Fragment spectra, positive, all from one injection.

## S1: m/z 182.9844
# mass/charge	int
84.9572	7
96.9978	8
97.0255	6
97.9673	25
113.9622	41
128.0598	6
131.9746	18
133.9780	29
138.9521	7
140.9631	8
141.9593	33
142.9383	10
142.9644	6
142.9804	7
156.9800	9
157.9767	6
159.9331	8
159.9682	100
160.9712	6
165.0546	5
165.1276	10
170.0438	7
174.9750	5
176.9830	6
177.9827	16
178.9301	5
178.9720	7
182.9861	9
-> Reads as inorganic or metal-containing ion. Estimated probability 0.80. Observed at 0.7 min.

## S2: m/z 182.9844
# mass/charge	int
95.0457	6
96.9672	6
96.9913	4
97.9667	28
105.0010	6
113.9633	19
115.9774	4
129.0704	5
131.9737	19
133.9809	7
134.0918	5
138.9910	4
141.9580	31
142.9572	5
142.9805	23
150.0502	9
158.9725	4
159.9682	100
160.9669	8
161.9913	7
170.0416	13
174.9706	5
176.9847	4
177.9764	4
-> Reads as inorganic or metal-containing ion. Estimated probability 0.80. Observed at 0.7 min.

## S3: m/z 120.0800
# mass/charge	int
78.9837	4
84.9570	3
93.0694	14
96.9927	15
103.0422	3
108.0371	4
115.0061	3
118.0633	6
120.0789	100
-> Best ion formula, uncertain: C8H10N+. Observed at 0.7 min.

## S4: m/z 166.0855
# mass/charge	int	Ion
79.0538	2
84.9602	5
103.0535	3
105.0917	2
120.0798	81	C8H10N+ phenylalanine immonium
121.0827	14
131.0484	5	C9H7O+ (H2O + NH3 lost)
132.0491	2
133.1258	3
134.9764	2
136.0254	2
143.9971	8
149.0587	4	C9H9O2+ (NH3 lost)
162.0067	9
166.0866	100	precursor
-> Best structure, with high confidence: Phenylalanine, NC(Cc1ccccc1)C(=O)O (C9H11NO2, [M+H]+). Class: Carboxylic acids and derivatives. A better scan would help confirm this. Estimated probability 0.91. Observed at 0.7 min.
Possible structures for C9H11NO2 [M+H]+ (probability): Phenylalanine, NC(Cc1ccccc1)C(=O)O 0.91 | something else 0.09

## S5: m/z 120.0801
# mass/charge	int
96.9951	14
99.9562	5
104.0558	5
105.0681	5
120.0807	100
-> The ion is C8H10N+. A better scan would help confirm this. Observed at 0.7 min.

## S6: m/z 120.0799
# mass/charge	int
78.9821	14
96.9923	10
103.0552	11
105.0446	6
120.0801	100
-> Best ion formula, uncertain: C8H10N+. Observed at 0.7 min.

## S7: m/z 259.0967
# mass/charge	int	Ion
132.0075	2
136.8723	2
142.9770	2
161.0575	3	C10H9O2+ (C5H6O2 lost)
172.9692	3
187.0426	2
189.0565	10
190.0496	2
192.0173	1
198.0078	2
198.0752	2
199.0744	2	C13H11O2+ (C2H4O2 lost)
201.0578	3
203.0915	2
203.1104	2
205.0493	8	C11H9O4+ (C4H6 lost)
212.9801	2
213.0555	7	C13H9O3+ (C2H6O lost)
215.0303	1
216.0809	2
217.0493	7	C12H9O4+ (C3H6 lost)
217.0900	4
227.0677	6	C14H11O3+ (CH4O lost)
228.0768	3
229.0493	35	C13H9O4+ (C2H6 lost)
234.0378	2
234.9448	4
236.9461	2
242.0860	2
244.0714	4
247.0774	2
248.9393	2
250.0164	2
252.9443	4
252.9609	4
259.0964	100	precursor
-> Likely formula C15H14O4 ([M+H]+, ion C15H15O4+). Class: Coumarins and derivatives. Estimated probability 0.84. Observed at 0.9 min.
Possible structures for C15H14O4 [M+H]+ (probability): Xanthoxyletin, COc1c2c(cc3oc(=O)ccc13)OC(C)(C)C=C2 0.21 | 4-methoxy-8,8-dimethylpyrano[2,3-f]chromen-2-one, COc1cc(=O)oc2c3c(ccc12)OC(C)(C)C=C3 0.07 | 5-Methoxyseselin, COc1cc2c(c3oc(=O)ccc13)C=CC(C)(C)O2 0.07 | Alloxanthoxyletin, COc1cc2oc(=O)ccc2c2c1C=CC(C)(C)O2 0.04 | something else 0.61

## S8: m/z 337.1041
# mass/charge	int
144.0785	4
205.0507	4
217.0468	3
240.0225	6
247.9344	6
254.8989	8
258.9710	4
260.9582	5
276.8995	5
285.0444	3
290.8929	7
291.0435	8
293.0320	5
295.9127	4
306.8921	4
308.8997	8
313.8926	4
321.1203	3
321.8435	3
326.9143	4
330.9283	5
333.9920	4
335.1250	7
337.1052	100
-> Best ion formula, uncertain: C18H18NaO5+. Another ion of the same compound would help confirm this. Observed at 1.0 min.

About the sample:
Source: Citrus sinensis
Mass spectrometer: maXis 4G
Study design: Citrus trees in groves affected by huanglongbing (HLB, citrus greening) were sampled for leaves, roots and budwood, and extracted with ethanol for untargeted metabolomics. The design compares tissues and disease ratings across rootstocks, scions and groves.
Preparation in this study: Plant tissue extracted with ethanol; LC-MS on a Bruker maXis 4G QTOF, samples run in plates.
Material: Roots
Strain: Hamlin
Study: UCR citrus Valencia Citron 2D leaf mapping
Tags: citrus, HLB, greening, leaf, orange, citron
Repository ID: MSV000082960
